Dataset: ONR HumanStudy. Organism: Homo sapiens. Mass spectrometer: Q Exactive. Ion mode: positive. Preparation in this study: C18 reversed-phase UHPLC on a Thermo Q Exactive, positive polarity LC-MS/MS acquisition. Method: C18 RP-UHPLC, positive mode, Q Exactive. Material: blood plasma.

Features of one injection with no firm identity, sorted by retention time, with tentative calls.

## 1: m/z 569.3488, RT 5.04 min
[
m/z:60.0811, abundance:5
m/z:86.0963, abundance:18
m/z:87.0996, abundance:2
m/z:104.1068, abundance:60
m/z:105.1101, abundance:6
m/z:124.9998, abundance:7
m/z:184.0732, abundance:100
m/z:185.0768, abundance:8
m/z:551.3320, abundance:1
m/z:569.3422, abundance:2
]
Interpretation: Fragments with one fitting formula: 104.1068 C5H14NO+, 86.0963 C5H12N+, 60.0811 C3H10N+.

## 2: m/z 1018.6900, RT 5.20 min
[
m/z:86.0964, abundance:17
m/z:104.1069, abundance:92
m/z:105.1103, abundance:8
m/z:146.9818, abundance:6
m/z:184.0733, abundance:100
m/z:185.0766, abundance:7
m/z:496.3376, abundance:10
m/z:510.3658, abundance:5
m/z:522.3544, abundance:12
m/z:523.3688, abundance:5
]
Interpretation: Fragments with one fitting formula: 104.1069 C5H14NO+, 86.0964 C5H12N+.

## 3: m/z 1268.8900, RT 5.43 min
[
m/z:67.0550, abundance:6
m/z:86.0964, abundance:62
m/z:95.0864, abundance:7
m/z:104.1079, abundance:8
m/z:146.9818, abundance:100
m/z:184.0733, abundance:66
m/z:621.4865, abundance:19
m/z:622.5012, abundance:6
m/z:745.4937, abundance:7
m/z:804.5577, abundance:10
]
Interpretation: Fragments with one fitting formula: 104.1079 C5H14NO+, 95.0864 C7H11+, 86.0964 C5H12N+, 67.0550 C5H7+.

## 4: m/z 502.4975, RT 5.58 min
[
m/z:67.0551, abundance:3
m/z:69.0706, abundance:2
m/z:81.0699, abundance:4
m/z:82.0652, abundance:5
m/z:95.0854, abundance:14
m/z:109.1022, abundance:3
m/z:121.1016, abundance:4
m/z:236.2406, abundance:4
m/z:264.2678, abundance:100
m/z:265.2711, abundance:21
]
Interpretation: Probably Cer 34:1;O2, C34H67NO3, as [M+H-2H2O]+. Confidence 0.90.
Peak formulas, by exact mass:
- 82.0652: C5H8N+
- 95.0854: C7H11+
- 121.1016: C9H13+
- 264.2678: C18H34N+

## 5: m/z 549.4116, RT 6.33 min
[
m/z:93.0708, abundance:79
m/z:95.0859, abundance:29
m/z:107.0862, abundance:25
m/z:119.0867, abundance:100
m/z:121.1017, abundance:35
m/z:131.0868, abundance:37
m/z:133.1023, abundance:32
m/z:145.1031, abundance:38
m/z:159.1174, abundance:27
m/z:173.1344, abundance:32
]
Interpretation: Fragments with one fitting formula: 159.1174 C12H15+, 133.1023 C10H13+, 121.1017 C9H13+, 107.0862 C8H11+, 95.0859 C7H11+, 93.0708 C7H9+.

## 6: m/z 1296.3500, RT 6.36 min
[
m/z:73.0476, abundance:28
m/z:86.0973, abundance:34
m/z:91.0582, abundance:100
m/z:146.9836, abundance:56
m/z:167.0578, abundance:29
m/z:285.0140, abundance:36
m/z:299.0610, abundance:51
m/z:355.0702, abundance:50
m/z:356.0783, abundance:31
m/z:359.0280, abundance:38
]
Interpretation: Likely siloxane background ion. Confidence 0.95.

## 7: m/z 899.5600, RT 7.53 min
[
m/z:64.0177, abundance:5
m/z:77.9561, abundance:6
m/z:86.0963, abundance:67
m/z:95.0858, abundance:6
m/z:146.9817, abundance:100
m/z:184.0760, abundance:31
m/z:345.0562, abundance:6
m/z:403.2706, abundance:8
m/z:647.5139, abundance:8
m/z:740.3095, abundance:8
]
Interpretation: Fragments with one fitting formula: 95.0858 C7H11+, 86.0963 C5H12N+, 64.0177 C4H2N+.

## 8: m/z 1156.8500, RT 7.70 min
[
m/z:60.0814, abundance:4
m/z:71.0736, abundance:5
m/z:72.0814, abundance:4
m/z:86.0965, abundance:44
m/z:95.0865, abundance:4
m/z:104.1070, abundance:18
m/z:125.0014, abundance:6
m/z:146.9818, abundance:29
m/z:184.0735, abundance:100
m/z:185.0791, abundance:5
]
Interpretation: Fragments with one fitting formula: 104.1070 C5H14NO+, 86.0965 C5H12N+.
